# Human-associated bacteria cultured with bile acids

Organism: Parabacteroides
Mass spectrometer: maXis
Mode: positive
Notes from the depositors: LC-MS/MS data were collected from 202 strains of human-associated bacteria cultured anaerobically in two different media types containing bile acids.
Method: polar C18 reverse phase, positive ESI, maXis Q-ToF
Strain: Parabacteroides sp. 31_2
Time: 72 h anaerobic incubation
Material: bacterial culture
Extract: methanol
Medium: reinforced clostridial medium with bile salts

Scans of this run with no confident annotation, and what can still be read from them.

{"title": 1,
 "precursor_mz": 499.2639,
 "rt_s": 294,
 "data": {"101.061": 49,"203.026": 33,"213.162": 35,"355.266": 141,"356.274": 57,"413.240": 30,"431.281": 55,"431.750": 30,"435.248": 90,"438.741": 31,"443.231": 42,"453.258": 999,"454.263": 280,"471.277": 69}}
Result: Ion formula probably C27H40NaO7+. A better scan would help confirm this.

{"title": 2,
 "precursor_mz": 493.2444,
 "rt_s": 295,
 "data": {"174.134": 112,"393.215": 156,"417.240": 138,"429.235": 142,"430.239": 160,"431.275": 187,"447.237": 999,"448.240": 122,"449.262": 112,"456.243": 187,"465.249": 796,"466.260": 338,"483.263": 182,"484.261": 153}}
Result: Ion formula probably C27H33N4O5+. A better scan would help confirm this.
Fragment ions: 393.215 C19H29N4O5+ | 430.239 C26H30N4O2+• | 447.237 C26H31N4O3+ (loss of CH2O2) | 465.249 C26H33N4O4+ (loss of CO)

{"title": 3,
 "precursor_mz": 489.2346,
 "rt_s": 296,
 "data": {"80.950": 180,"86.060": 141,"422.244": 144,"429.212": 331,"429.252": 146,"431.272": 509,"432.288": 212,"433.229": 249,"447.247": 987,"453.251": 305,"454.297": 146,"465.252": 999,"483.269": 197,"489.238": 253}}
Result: Neutral losses: C2H4O2 to 429.212. Fragments with one fitting formula: 86.060 C4H8NO+.

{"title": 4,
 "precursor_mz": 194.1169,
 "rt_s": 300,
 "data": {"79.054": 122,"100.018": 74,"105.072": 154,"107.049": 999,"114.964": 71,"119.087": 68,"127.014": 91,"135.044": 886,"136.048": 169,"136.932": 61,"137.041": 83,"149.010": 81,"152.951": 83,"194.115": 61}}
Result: The ion is C11H16NO2+. A better scan would help confirm this.
Ranked candidates for C11H16NO2 [M]+: (4-carboxyphenyl)methyl-trimethylazanium, C[N+](C)(C)Cc1ccc(C(=O)O)cc1 24% | none of these 76%
Fragment ions: 79.054 C6H7+ | 107.049 C7H7O+ (loss of C4H9NO) | 135.044 C8H7O2+ (loss of C3H9N) | 194.115 precursor

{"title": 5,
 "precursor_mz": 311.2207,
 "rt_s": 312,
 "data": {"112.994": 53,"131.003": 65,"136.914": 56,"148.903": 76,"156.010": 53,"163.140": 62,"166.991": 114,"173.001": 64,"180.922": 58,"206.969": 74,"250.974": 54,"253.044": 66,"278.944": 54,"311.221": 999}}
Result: Ion formula probably C16H32NaO4+. Another ion of the same compound would help confirm this.

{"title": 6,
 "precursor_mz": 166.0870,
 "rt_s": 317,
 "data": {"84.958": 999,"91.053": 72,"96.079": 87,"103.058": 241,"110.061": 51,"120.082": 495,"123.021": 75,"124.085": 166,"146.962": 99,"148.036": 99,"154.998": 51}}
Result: Ion formula probably C9H12NO2+. A better scan would help confirm this. Much of the strong signal is not assigned to this ion.

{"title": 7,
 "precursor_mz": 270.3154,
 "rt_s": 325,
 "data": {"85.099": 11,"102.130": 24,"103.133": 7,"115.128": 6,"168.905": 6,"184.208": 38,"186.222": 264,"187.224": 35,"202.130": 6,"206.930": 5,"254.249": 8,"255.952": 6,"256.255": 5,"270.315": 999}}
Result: The ion is C18H40N+. A better scan would help confirm this.
Fragment ions: 186.222 C12H28N+ (loss of C6H12) | 270.315 precursor

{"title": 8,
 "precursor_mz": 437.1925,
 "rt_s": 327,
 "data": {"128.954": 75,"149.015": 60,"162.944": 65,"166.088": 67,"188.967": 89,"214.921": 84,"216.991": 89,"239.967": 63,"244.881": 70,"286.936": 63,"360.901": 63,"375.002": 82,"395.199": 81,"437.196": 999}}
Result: Ion formula probably C24H30NaO6+. A better scan would help confirm this.

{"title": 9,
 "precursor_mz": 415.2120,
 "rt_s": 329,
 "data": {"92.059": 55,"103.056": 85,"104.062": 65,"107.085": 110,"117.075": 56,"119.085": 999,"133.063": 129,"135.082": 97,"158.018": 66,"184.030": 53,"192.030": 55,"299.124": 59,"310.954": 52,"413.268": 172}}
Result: Ion C24H31O6+, likely [M+H]+ of C24H30O6; structure open.
Fragment ions: 107.085 C8H11+ | 119.085 C9H11+

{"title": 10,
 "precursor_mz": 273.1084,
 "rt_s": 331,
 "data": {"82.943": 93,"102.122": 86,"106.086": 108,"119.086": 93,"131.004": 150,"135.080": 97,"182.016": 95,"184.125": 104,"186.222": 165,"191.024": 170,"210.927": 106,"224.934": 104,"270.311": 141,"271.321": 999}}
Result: Fragments with one fitting formula: 119.086 C9H11+, 106.086 C4H12NO2+.

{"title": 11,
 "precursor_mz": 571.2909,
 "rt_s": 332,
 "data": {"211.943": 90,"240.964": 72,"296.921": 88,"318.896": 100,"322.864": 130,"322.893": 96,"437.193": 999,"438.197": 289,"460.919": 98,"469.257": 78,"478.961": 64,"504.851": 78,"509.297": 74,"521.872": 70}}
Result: Ion formula probably C32H43O9+. A better scan would help confirm this.
Fragment ions: 437.193 C26H29O6+ | 469.257 C28H37O6+

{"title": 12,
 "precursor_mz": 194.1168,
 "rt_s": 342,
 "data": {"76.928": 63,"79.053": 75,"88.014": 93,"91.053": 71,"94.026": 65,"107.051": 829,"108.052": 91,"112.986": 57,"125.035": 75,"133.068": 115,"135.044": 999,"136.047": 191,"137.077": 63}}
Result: Ion formula probably C11H16NO2+. A better scan would help confirm this.

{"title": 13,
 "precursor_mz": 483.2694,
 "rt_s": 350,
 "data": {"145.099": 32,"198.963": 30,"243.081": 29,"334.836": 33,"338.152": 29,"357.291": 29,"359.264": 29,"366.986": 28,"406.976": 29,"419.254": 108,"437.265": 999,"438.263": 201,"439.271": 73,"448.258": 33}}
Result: Neutral losses: CH2O2 to 437.265, CH2O2 + H2O to 419.254. Candidate ion formulas, none certain: C24H39N2O8+ (65% of fragment height). Top candidate: [M+H]+ of C24H38N2O8. Under C24H39N2O8+: main product ions: 437.265 C23H37N2O6+, 419.254 C23H35N2O5+.

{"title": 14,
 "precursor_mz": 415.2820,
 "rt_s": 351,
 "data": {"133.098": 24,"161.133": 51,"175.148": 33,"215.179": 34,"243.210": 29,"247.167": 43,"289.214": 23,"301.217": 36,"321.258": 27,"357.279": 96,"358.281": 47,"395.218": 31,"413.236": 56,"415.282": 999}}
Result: Ion C24H40NaO4+, likely [M+Na]+ of C24H40O4; structure open.
Ranked candidates for C24H40O4 [M+Na]+: Deoxycholic acid, CC(CCC(=O)O)C1CCC2C3CCC4CC(O)CCC4(C)C3CC(O)C12C 30% | CC(CCC(=O)O)C1CCC2C3CCC4CC(O)CCC4(C)C3C(O)CC12C 8% | 1beta,3alpha-Dihydroxy-5beta-cholan-24-oic Acid, CC(CCC(=O)O)C1CCC2C3CCC4CC(O)CC(O)C4(C)C3CCC12C 6% | 11beta,12beta-Dihydroxy-5beta-cholan-24-oic Acid, CC(CCC(=O)O)C1CCC2C3CCC4CCCCC4(C)C3C(O)C(O)C12C 4% | COC(=O)CC(C)C1CCC2C3C(O)CC4CC(O)CCC4(C)C3CCC12C 4% | none of these 48%
Fragment ions: 161.133 C12H17+ | 175.148 C13H19+ | 215.179 C16H23+ | 243.210 C18H27+ | 247.167 C14H24NaO2+ | 301.217 C20H29O2+ | 321.258 C24H33+ (loss of H7NaO4) | 357.279 C24H37O2+ (loss of H3NaO2) | 415.282 precursor

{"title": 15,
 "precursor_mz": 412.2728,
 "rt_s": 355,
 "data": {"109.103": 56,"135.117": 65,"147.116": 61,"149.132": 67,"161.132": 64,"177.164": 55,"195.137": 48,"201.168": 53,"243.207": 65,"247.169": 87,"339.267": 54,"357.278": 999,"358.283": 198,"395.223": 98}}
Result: Fragments with one fitting formula: 161.132 C12H17+, 149.132 C11H17+, 147.116 C11H15+, 135.117 C10H15+.

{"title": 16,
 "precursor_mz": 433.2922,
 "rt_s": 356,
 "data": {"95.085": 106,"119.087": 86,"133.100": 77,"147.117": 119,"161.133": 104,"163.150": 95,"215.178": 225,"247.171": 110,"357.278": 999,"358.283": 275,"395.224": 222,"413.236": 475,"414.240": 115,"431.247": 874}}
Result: The ion is C24H42NaO5+. Another ion of the same compound would help confirm this.

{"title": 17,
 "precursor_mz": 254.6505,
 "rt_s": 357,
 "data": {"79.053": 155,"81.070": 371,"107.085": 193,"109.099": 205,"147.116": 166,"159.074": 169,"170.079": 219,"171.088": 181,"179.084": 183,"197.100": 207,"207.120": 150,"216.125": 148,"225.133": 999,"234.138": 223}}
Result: Not annotated.

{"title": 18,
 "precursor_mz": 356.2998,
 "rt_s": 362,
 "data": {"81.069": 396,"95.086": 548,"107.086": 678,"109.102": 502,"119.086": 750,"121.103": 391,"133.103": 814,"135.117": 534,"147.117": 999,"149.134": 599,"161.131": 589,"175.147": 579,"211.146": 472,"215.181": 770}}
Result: Fragments with one fitting formula: 147.117 C11H15+, 135.117 C10H15+, 119.086 C9H11+, 107.086 C8H11+, 95.086 C7H11+, 81.069 C6H9+.

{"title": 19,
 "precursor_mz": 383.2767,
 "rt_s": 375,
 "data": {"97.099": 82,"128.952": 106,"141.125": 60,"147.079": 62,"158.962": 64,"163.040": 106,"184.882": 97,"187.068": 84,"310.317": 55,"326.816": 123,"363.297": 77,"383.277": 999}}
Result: Ion formula probably C20H40NaO5+. Another ion of the same compound would help confirm this.

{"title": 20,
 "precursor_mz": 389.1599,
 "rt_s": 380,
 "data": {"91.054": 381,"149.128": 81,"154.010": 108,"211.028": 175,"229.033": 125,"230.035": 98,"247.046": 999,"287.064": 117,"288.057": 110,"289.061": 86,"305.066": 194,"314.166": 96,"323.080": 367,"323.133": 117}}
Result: Fragments with one fitting formula: 149.128 C6H17N2O2+, 91.054 C7H7+. Commonly read as 91.054 (benzyl or tropylium), though other structures fit.

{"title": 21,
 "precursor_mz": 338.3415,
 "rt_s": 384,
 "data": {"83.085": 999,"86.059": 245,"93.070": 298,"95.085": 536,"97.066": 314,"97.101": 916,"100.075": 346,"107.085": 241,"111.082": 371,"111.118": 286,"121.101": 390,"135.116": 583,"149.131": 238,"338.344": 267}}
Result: Ion C22H44NO+, likely [M+H]+ of C22H43NO; structure open.
Fragment ions: 83.085 C6H11+ | 93.070 C7H9+ | 95.085 C7H11+ | 97.101 C7H13+ | 100.075 C5H10NO+ | 107.085 C8H11+ | 121.101 C9H13+ | 338.344 precursor

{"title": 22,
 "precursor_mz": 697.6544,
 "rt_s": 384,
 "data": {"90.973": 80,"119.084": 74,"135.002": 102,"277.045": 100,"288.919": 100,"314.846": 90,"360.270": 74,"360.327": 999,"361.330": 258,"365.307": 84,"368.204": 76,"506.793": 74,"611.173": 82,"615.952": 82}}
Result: Ion formula probably C44H86N2NaO2+. A better scan would help confirm this.
Fragment ions: 360.327 C24H42NO+

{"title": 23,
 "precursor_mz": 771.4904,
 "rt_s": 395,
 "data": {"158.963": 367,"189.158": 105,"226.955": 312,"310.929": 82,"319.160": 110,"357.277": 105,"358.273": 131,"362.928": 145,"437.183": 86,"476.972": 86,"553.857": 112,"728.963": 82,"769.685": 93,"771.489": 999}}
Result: Ion formula probably C40H72N2O10P+. A better scan would help confirm this.

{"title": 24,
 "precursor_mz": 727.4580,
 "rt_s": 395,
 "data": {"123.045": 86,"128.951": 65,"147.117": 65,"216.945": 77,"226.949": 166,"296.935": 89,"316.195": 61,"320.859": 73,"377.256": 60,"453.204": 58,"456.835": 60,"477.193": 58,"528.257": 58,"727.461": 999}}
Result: Fragments with one fitting formula: 147.117 C11H15+, 123.045 C7H7O2+.

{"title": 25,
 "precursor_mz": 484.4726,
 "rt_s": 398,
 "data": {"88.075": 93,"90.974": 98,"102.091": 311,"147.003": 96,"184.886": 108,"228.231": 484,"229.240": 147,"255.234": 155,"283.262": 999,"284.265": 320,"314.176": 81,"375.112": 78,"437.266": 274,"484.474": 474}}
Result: Ion formula probably C30H62NO3+.
Fragment ions: 102.091 C5H12NO+ | 228.231 C14H30NO+ | 283.262 C18H35O2+ | 484.474 precursor

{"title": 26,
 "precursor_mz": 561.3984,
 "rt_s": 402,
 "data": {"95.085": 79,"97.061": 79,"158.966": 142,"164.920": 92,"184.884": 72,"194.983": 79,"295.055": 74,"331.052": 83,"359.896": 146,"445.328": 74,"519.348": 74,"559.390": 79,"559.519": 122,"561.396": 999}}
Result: Ion formula probably C28H58NaO9+. A better scan would help confirm this.

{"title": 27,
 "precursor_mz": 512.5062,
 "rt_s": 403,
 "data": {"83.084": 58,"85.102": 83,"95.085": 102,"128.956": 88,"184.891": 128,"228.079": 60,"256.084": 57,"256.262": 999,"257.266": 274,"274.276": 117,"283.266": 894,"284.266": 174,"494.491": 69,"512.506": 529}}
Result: The ion is C32H66NO3+. A better scan would help confirm this.

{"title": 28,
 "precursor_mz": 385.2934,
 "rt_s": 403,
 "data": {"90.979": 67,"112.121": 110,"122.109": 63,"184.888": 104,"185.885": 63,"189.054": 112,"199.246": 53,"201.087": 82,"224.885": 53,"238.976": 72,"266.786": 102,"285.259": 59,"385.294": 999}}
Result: Reads as siloxane background ion. A better scan would help confirm this.

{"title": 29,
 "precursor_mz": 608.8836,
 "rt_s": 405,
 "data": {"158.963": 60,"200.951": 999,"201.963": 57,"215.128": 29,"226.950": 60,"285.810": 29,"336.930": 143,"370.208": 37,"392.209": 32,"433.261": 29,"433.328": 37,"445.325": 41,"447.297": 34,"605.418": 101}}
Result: Reads as inorganic or metal-containing ion.
